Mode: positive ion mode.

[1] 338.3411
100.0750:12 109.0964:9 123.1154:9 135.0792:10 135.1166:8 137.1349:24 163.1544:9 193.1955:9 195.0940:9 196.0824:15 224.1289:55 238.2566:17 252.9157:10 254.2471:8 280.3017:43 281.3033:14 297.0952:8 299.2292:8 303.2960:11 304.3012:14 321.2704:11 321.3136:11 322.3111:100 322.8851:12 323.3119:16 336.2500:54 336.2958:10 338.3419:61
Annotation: Ion formula probably C22H44NO+. Retention 9.1 min.

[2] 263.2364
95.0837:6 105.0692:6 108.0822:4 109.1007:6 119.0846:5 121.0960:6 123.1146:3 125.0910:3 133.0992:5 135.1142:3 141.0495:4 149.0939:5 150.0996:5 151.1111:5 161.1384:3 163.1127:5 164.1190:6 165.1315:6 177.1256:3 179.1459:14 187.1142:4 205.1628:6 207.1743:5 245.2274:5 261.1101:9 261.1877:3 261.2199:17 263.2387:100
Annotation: Ion formula C18H31O+; adduct and structure open. Retention 9.2 min.

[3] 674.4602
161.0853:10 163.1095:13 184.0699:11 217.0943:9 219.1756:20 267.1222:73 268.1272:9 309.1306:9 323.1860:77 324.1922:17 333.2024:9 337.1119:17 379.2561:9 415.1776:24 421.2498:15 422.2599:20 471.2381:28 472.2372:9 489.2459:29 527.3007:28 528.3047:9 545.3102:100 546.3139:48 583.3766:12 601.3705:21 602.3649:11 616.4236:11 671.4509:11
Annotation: Tentatively CC(C)(C)c1cc(CCC(=O)OCC(CO)(CO)COC(=O)CCc2cc(C(C)(C)C)c(O)c(C(C)(C)C)c2)cc(C(C)(C)C)c1O (C39H60O8, [M+NH4]+). Likely class: Benzene and substituted derivatives. (p = 0.67). Retention 9.2 min.
Candidates for C39H60O8 [M+NH4]+, with the chance of each: 67% CC(C)(C)c1cc(CCC(=O)OCC(CO)(CO)COC(=O)CCc2cc(C(C)(C)C)c(O)c(C(C)(C)C)c2)cc(C(C)(C)C)c1O; 33% something else
Fragment ions: m/z 616.4236 C36H58NO7+ loss of C3H6O; m/z 602.3649 C34H52NO8+ loss of C5H12; m/z 601.3705 C35H53O8+ loss of C4H11N; m/z 545.3102 C31H45O8+; m/z 489.2459 C27H37O8+; m/z 323.1860 C18H27O5+; m/z 267.1222 C14H19O5+; m/z 219.1756 C15H23O+

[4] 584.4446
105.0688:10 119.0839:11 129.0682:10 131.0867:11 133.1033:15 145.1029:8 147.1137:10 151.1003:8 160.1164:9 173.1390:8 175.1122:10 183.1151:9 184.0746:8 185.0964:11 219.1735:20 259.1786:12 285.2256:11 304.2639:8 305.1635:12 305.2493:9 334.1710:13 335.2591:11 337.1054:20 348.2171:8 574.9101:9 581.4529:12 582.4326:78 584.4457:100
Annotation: Low-mass fragments fit 173.1390 C7H17N4O+, 131.0867 C10H11+. Retention 9.2 min.

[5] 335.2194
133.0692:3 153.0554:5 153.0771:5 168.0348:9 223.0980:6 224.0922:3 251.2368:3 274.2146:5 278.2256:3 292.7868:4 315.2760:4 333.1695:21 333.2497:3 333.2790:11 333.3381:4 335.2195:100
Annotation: Ion formula probably C18H32NaO4+. Another ion of the same compound would help confirm this. Retention 9.3 min.

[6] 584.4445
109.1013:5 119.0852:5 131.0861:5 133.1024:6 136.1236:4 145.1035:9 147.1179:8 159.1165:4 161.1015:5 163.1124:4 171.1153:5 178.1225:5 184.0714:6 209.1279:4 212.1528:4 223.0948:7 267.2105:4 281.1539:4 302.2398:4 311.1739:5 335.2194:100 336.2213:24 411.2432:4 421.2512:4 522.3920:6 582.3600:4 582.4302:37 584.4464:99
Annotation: Low-mass fragments fit 147.1179 C11H15+, 133.1024 C10H13+, 131.0861 C10H11+. Retention 9.3 min.

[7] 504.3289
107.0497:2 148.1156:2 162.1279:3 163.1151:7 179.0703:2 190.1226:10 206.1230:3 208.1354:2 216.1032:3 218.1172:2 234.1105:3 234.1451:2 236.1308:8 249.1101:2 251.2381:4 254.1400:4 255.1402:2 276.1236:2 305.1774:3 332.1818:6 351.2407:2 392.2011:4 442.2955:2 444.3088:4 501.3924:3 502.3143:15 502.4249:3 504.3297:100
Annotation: Losses from the precursor: C2H4O2 to 444.3088. Low-mass fragments fit 162.1279 C11H16N+. Retention 9.4 min.

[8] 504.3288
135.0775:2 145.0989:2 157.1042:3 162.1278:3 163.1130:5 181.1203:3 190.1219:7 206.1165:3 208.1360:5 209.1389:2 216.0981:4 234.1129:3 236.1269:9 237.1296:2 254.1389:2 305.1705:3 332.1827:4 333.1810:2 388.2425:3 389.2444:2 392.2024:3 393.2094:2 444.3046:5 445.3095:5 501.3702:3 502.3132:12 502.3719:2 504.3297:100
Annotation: Low-mass fragments fit 163.1130 C11H15O+, 162.1278 C11H16N+. Retention 9.4 min.

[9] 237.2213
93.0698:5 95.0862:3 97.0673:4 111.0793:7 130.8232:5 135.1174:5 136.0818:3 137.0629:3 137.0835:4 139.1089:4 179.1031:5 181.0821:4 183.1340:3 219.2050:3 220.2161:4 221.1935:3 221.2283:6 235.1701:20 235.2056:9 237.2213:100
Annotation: Ion formula C16H29O+; adduct and structure open. This scan alone may not settle the call. Retention 9.4 min.

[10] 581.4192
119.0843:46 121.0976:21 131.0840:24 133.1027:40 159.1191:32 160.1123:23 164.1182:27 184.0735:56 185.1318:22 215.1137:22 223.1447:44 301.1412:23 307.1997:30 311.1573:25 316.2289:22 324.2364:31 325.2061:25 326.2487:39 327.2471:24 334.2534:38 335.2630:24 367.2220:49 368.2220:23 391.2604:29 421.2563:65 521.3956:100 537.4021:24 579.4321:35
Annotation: Low-mass fragments fit 160.1123 C11H14N+, 133.1027 C10H13+. Retention 9.4 min.

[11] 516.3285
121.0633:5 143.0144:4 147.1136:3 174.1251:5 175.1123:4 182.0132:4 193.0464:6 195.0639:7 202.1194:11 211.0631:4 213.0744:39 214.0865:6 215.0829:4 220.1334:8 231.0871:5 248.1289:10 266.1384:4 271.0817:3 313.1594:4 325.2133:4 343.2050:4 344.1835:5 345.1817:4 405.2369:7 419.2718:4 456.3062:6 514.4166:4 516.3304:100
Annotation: Ion C28H47NNaO6+, likely [M+Na]+ of C28H47NO6; structure open. This scan alone may not settle the call. (p = 0.85). Retention 9.5 min.
Fragment ions: m/z 516.3304 C28H47NNaO6+ (precursor); m/z 456.3062 C26H43NNaO4+ loss of C2H4O2; m/z 344.1835 C18H27NNaO4+; m/z 325.2133 C20H30NaO2+; m/z 248.1289 C14H18NO3+; m/z 231.0871 C10H15O6+; m/z 220.1334 C13H18NO2+; m/z 214.0865 C13H12NO2+; m/z 213.0744 C8H14NaO5+; m/z 202.1194 C11H17NNaO+; m/z 193.0464 C8H10NaO4+; m/z 175.1123 C12H15O+; m/z 174.1251 C10H17NNa+; m/z 121.0633 C6H10NaO+

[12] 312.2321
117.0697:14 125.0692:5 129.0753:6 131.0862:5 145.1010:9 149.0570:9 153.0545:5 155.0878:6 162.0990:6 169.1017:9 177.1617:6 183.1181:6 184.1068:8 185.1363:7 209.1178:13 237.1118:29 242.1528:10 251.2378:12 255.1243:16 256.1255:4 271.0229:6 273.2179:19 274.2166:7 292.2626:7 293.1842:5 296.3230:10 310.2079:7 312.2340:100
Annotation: Low-mass fragments fit 169.1017 C13H13+, 131.0862 C10H11+, 117.0697 C9H9+. Retention 9.5 min.

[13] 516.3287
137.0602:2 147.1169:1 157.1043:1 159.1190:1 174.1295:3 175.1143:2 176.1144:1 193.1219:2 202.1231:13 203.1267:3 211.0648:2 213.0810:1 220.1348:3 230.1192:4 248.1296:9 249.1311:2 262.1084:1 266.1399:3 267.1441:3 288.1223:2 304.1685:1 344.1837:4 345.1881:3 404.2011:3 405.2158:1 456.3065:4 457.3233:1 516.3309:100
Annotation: Ion C28H47NNaO6+, likely [M+Na]+ of C28H47NO6; structure open. (p = 0.86). Retention 9.5 min.
Fragment ions: m/z 516.3309 C28H47NNaO6+ (precursor); m/z 456.3065 C26H43NNaO4+ loss of C2H4O2; m/z 344.1837 C18H27NNaO4+; m/z 288.1223 C14H19NNaO4+; m/z 266.1399 C14H20NO4+; m/z 262.1084 C14H16NO4+; m/z 248.1296 C14H18NO3+; m/z 230.1192 C14H16NO2+; m/z 220.1348 C13H18NO2+; m/z 202.1231 C13H16NO+; m/z 193.1219 C12H17O2+; m/z 147.1169 C11H15+; m/z 137.0602 C8H9O2+

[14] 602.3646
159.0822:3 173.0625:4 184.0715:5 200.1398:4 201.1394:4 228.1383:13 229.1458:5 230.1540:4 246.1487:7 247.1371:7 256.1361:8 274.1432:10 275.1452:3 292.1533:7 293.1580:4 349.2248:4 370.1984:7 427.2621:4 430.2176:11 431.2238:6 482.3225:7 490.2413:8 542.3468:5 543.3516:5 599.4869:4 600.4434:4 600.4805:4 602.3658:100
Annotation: Losses from the precursor: C2H4O2 to 542.3468. Retention 9.5 min.

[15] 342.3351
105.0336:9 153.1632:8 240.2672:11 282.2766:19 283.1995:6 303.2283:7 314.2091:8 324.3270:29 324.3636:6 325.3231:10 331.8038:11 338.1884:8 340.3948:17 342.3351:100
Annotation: Ion formula probably C21H44NO2+. Retention 9.6 min.

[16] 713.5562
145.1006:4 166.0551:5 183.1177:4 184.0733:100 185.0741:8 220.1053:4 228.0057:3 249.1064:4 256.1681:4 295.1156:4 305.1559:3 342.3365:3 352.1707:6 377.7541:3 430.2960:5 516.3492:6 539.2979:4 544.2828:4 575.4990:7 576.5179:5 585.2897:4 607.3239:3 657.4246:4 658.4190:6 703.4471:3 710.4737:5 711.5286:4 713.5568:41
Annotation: Ion formula probably C40H78N2O6P+. (p = 0.58). Retention 9.6 min.
Fragment ions: m/z 713.5568 C40H78N2O6P+ (precursor); m/z 516.3492 C27H51NO6P+; m/z 184.0733 C5H15NO4P+; m/z 183.1177 C14H15+

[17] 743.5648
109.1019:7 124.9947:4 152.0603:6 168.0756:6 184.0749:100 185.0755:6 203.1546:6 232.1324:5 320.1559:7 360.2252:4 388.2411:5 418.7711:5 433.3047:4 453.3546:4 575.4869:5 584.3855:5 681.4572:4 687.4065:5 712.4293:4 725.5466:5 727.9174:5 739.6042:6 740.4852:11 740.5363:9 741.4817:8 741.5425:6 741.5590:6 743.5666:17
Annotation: A weak lead: SM 36:3;O3, C41H79N2O7P, [M+H]+. This scan alone may not settle the call. (p = 0.69). Retention 9.7 min.
Fragment ions: m/z 743.5666 C41H80N2O7P+ (precursor); m/z 232.1324 C14H18NO2+; m/z 203.1546 C13H19N2+; m/z 109.1019 C8H13+

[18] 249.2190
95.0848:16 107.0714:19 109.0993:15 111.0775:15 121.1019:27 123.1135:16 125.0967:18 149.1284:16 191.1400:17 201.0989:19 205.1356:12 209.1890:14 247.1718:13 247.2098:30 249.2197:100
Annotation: Ion formula C15H30NaO+; adduct and structure open. Another ion of the same compound would help confirm this. Retention 9.7 min.

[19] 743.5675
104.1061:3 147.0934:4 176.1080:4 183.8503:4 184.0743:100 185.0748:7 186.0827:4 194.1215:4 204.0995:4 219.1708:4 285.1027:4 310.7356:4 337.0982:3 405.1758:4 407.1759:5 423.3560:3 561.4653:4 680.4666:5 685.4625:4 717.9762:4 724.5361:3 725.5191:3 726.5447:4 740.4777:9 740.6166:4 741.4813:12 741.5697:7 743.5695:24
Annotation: Likely the lipid SM 36:3;O3 (C41H79N2O7P, [M+H]+). (p = 0.75). Retention 9.7 min.
Fragment ions: m/z 743.5695 C41H80N2O7P+ (precursor); m/z 726.5447 C41H77NO7P+ loss of NH3; m/z 219.1708 C10H23N2O3+; m/z 184.0743 C5H15NO4P+; m/z 176.1080 C11H14NO+

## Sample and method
Sample origin: Tunicata
Instrument: Bruker Maxis qTOF
Preparation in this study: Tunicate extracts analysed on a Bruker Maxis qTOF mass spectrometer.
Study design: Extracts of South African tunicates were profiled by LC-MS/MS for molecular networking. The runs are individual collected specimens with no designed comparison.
Method: Bruker Maxis qTOF
Material: tunicate extract
Setting: South Africa marine collection
Data set: South African Tunicate Collection
Tags: Tunicates
